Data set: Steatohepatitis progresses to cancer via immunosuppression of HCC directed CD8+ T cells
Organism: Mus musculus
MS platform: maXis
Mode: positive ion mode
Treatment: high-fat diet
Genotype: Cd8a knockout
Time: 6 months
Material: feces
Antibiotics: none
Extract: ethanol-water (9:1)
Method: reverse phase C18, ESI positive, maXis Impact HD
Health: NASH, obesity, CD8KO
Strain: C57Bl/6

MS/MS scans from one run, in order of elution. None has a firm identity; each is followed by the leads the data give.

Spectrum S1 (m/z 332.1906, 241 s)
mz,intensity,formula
81.070,34,C6H9+
119.087,34,C9H11+
121.069,39,C5H13OS+
129.066,34,
135.082,74,C9H11O+ (C7H19NO3S lost)
149.132,42,C11H17+ (C5H13NO4S lost)
159.116,58,C12H15+ (C4H15NO4S lost)
173.133,96,C13H17+ (C3H13NO4S lost)
174.138,39,
191.144,60,C13H19O+ (C3H11NO3S lost)
201.129,49,C14H17O+ (C2H13NO3S lost)
209.154,96,C13H21O2+ (C3H9NO2S lost)
219.140,201,C14H19O2+ (C2H11NO2S lost)
237.150,222,C14H21O3+ (C2H9NOS lost)
238.149,38,C10H24NO3S+ (C6H6O lost)
255.161,192,C14H23O4+ (C2H7NS lost)
267.176,93,
315.166,488,
316.164,65,
317.157,45,
330.341,100,
332.190,999,C16H30NO4S+ (precursor)
What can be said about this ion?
Best ion formula, uncertain: C16H30NO4S+. A better scan would help confirm this. Estimated probability 0.83.

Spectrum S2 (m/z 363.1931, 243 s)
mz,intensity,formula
86.098,31,
94.070,31,
136.073,50,
141.092,45,C8H13O2+
143.049,22,
148.084,27,
150.056,251,C8H8NO2+
154.085,31,
164.071,137,C9H10NO2+ (C10H17NO3 lost)
166.087,33,
178.088,31,
182.077,22,
192.065,95,C10H10NO3+ (C9H17NO2 lost)
223.171,27,
238.109,999,C12H16NO4+ (C7H11NO lost)
239.113,208,
255.132,22,
291.173,34,
319.168,60,C17H23N2O4+ (C2H4O lost)
327.199,23,
331.189,85,
361.194,43,
Which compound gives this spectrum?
Best ion formula, uncertain: C19H27N2O5+. Estimated probability 0.51.

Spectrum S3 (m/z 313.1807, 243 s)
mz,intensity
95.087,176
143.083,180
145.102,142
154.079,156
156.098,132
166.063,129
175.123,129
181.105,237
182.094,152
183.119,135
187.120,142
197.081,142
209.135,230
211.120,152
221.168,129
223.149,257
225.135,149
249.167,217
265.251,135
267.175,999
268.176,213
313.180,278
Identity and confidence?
Ion formula C20H25O3+; adduct and structure open. Some main peaks are unassigned, so the spectrum may be mixed.

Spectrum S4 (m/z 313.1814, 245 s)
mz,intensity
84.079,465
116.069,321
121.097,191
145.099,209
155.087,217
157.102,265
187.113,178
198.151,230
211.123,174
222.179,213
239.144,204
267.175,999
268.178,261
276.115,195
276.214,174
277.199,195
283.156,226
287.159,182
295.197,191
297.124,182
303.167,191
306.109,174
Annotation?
Mass differences fit CH2O2 to 267.175. Fragments with one fitting formula: 157.102 C12H13+, 155.087 C12H11+.

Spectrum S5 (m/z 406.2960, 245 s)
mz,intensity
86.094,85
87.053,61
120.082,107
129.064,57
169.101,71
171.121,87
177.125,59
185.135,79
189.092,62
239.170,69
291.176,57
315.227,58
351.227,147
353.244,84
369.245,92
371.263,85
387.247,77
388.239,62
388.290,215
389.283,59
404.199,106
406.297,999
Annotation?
Best ion formula, uncertain: C24H40NO4+.

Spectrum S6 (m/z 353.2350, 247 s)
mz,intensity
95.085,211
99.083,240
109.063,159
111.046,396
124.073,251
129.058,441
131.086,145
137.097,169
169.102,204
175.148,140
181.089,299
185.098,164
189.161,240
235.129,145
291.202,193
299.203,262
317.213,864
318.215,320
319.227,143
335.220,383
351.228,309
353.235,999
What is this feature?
Ion C20H33O5+, likely [M+H]+ of C20H32O5; structure open. Some main peaks are unassigned, so the spectrum may be mixed.

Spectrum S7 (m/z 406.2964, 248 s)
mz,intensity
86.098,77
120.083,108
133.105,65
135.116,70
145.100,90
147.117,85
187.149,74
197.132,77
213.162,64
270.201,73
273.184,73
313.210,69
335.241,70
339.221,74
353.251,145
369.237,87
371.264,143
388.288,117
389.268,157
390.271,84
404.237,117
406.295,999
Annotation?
Ion formula C24H40NO4+; adduct and structure open.

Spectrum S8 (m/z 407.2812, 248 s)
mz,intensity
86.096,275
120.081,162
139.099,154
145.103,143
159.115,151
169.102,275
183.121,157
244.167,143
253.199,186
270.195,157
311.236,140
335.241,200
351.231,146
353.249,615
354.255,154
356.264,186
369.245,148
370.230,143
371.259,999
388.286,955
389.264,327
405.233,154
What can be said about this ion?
Mass differences fit 2 H2O to 371.259, 3 H2O to 353.249. Fragments with one fitting formula: 169.102 C13H13+, 120.081 C8H10N+, 86.096 C5H12N+. Commonly read as 120.081 (phenylalanine immonium), 86.096 (leucine or isoleucine immonium), though other structures fit.
